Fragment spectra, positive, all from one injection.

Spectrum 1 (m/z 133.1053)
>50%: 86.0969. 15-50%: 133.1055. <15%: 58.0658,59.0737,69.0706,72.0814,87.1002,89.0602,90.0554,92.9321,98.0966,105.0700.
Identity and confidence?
Ion C6H14NO2+, likely [M+H]+ of C6H13NO2; structure open. Class: Carboxylic acids and derivatives. What was isolated is the M+1 isotope of that ion. (p = 0.89). Observed at 1.8 min.

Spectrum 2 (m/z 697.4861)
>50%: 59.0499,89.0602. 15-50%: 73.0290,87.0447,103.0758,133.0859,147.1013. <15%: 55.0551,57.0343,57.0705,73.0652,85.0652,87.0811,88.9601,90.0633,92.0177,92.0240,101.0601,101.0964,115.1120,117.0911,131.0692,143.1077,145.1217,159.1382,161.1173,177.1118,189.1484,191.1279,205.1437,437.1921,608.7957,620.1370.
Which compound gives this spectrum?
Low-mass fragments fit 133.0859 C6H13O3+, 103.0758 C5H11O2+, 101.0601 C5H9O2+, 89.0602 C4H9O2+, 87.0447 C4H7O2+, 73.0290 C3H5O2+, 57.0705 C4H9+. Often a marker: 133.0859 (polyethylene glycol unit), 89.0602 (polyethylene glycol unit); isomers are possible. Formula: undetermined. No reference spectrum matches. Observed at 2.3 min.

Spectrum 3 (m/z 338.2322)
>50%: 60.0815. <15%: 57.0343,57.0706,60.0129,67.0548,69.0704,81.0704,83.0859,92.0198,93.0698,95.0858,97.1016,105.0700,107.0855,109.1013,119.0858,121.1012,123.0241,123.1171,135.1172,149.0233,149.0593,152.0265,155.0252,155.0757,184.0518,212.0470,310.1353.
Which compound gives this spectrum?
Best ion formula, uncertain: C19H32NO4+. (p = 0.80). Observed at 3.0 min.
Peaks: m/z 109.1013 C8H13+; m/z 95.0858 C7H11+; m/z 83.0859 C6H11+; m/z 81.0704 C6H9+; m/z 69.0704 C5H9+; m/z 60.0815 C3H10N+

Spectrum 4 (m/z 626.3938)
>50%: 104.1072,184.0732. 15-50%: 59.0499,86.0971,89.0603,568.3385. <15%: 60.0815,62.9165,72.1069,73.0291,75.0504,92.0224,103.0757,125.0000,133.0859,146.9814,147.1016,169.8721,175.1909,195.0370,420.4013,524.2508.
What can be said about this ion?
Low-mass fragments fit 133.0859 C6H13O3+, 104.1072 C5H14NO+, 89.0603 C4H9O2+, 86.0971 C5H12N+, 73.0291 C3H5O2+, 60.0815 C3H10N+. Often a marker: 104.1072 (choline), 89.0603 (polyethylene glycol unit); isomers are possible. Formula: undetermined. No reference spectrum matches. Observed at 3.0 min.

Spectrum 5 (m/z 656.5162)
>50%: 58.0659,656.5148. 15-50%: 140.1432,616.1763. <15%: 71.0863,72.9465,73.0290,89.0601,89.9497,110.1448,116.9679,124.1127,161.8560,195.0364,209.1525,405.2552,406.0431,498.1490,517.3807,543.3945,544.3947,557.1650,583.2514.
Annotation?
Low-mass fragments fit 140.1432 C9H18N+, 73.0290 C3H5O2+. Formula: undetermined. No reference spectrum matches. Observed at 4.6 min.

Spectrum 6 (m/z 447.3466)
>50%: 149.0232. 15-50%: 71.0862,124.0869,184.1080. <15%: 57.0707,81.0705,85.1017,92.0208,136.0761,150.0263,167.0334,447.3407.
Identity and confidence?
Ion C28H47O4+, likely [M+H]+ of C28H46O4; structure open. Class: Benzene and substituted derivatives. (p = 0.90). Observed at 4.6 min.
Ranked candidates for C28H46O4 [M+H]+: Didecyl phthalate, CCCCCCCCCCOC(=O)c1ccccc1C(=O)OCCCCCCCCCC (0.06); bis(2-propylheptyl) benzene-1,2-dicarboxylate, CCCCCC(CCC)COC(=O)c1ccccc1C(=O)OCC(CCC)CCCCC (0.05); other (0.89)
Peaks: m/z 167.0334 C8H7O4+; m/z 149.0232 C8H5O3+; m/z 85.1017 C6H13+; m/z 71.0862 C5H11+; m/z 57.0707 C4H9+

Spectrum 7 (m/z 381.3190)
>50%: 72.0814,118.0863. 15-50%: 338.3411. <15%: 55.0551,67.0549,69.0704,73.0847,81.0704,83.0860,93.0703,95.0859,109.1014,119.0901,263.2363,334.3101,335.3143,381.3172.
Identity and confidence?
Ion C23H42NO3+, likely [M+H]+ of C23H41NO3; structure open. What was isolated is the M+1 isotope of that ion. (p = 0.79). Observed at 4.8 min.

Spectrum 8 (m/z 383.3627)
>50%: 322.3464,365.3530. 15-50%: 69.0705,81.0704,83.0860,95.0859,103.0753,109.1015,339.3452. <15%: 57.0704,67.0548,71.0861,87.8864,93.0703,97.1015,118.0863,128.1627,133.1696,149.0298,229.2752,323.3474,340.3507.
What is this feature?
Best ion formula, uncertain: C23H47N2O2+. (p = 0.76). Observed at 4.9 min.
Peaks: m/z 365.3530 C23H45N2O+; m/z 118.0863 C5H12NO2+; m/z 109.1015 C8H13+; m/z 103.0753 C5H11O2+; m/z 97.1015 C7H13+; m/z 95.0859 C7H11+; m/z 93.0703 C7H9+; m/z 83.0860 C6H11+; m/z 81.0704 C6H9+; m/z 71.0861 C5H11+; m/z 69.0705 C5H9+; m/z 67.0548 C5H7+; m/z 57.0704 C4H9+

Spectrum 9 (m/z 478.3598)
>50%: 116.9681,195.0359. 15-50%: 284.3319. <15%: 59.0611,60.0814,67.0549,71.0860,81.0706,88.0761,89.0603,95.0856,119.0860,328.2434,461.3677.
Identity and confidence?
Low-mass fragments fit 88.0761 C4H10NO+, 59.0611 C2H7N2+. Formula: undetermined. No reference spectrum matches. Observed at 5.3 min.

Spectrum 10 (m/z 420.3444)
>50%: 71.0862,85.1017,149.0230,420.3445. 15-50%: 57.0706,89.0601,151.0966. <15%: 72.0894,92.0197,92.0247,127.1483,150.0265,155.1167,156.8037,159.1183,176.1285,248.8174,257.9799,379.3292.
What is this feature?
Tentatively 2-(octadecanoylamino)hexanoic acid, CCCCCCCCCCCCCCCCCC(=O)NC(CCCC)C(=O)O or a related isomer (C24H47NO3, [M+Na]+). This ion alone may not settle the call. (p = 0.52). Observed at 8.1 min.
Peaks: m/z 420.3445 C24H47NNaO3+ precursor; m/z 127.1483 C9H19+; m/z 85.1017 C6H13+; m/z 71.0862 C5H11+; m/z 57.0706 C4H9+

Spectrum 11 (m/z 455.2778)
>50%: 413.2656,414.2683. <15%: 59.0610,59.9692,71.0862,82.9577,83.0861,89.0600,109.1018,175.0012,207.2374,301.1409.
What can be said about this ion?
Low-mass fragments fit 109.1018 C8H13+, 71.0862 C5H11+, 59.0610 C2H7N2+. Formula: undetermined. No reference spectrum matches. Observed at 8.1 min.

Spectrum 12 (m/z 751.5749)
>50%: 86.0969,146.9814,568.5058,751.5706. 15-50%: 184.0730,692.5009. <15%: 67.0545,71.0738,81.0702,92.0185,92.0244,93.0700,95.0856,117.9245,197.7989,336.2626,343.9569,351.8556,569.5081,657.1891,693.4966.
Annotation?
Ion formula C41H81N2NaO6P+; adduct and structure open. Class: Sphingolipids. (p = 0.99). Observed at 13.9 min.
Peaks: m/z 751.5706 C41H81N2NaO6P+ precursor; m/z 693.4966 C37H71N2NaO6P+; m/z 692.5009 C38H72NNaO6P+; m/z 95.0856 C7H11+; m/z 86.0969 C5H12N+; m/z 81.0702 C6H9+; m/z 67.0545 C5H7+

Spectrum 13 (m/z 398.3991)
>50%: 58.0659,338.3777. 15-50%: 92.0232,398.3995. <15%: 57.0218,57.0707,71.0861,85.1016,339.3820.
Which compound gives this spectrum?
Ion formula C25H52NO2+; adduct and structure open. Observed at 15.1 min.

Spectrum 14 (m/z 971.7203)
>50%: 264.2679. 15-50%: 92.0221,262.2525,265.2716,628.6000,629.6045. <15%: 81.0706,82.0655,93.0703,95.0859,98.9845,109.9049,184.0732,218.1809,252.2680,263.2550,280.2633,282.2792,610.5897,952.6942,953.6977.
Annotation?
Ion formula C54H100NO13+; adduct and structure open. What was isolated is the M+1 isotope of that ion. Observed at 15.4 min.

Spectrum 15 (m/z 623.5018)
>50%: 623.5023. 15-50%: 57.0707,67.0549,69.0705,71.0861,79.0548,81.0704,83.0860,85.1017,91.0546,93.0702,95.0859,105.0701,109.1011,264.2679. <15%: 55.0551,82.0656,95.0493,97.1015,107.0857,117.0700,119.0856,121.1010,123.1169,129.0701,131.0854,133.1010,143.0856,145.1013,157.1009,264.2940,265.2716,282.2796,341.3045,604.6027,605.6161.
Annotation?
Ion formula C41H67O4+; adduct and structure open. (p = 0.98). Observed at 16.5 min.
Peaks: m/z 623.5023 C41H67O4+ precursor; m/z 157.1009 C12H13+; m/z 145.1013 C11H13+; m/z 143.0856 C11H11+; m/z 133.1010 C10H13+; m/z 131.0854 C10H11+; m/z 129.0701 C10H9+; m/z 123.1169 C9H15+; m/z 121.1010 C9H13+; m/z 119.0856 C9H11+; m/z 117.0700 C9H9+; m/z 109.1011 C8H13+; m/z 107.0857 C8H11+; m/z 105.0701 C8H9+; m/z 97.1015 C7H13+; m/z 95.0859 C7H11+; m/z 95.0493 C6H7O+; m/z 93.0702 C7H9+; m/z 91.0546 C7H7+; m/z 85.1017 C6H13+; m/z 83.0860 C6H11+; m/z 81.0704 C6H9+; m/z 79.0548 C6H7+; m/z 71.0861 C5H11+; m/z 69.0705 C5H9+; m/z 67.0549 C5H7+; m/z 57.0707 C4H9+; m/z 55.0551 C4H7+

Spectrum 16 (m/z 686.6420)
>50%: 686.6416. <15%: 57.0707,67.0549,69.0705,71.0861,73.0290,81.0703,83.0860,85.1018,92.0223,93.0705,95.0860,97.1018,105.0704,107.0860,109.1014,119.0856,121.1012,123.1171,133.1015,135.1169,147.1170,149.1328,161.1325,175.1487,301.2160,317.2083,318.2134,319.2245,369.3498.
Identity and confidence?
Likely the lipid Cer 43:1;O2 (C43H85NO3, [M+Na]+). This ion alone may not settle the call. (p = 0.86). Observed at 17.2 min.
Peaks: m/z 686.6416 C43H85NNaO3+ precursor; m/z 319.2245 C18H32NaO3+; m/z 175.1487 C13H19+; m/z 161.1325 C12H17+; m/z 149.1328 C11H17+; m/z 147.1170 C11H15+; m/z 135.1169 C10H15+; m/z 133.1015 C10H13+; m/z 123.1171 C9H15+; m/z 121.1012 C9H13+; m/z 119.0856 C9H11+; m/z 109.1014 C8H13+; m/z 107.0860 C8H11+; m/z 105.0704 C8H9+; m/z 97.1018 C7H13+; m/z 95.0860 C7H11+; m/z 93.0705 C7H9+; m/z 85.1018 C6H13+; m/z 83.0860 C6H11+; m/z 81.0703 C6H9+; m/z 73.0290 C3H5O2+; m/z 71.0861 C5H11+; m/z 69.0705 C5H9+; m/z 67.0549 C5H7+; m/z 57.0707 C4H9+

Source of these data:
Organism: Homo sapiens
Acquired on: Q-Exactive MS
Study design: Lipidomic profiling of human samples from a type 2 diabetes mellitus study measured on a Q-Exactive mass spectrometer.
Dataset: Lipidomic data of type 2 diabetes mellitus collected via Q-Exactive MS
Keywords: metabolomics
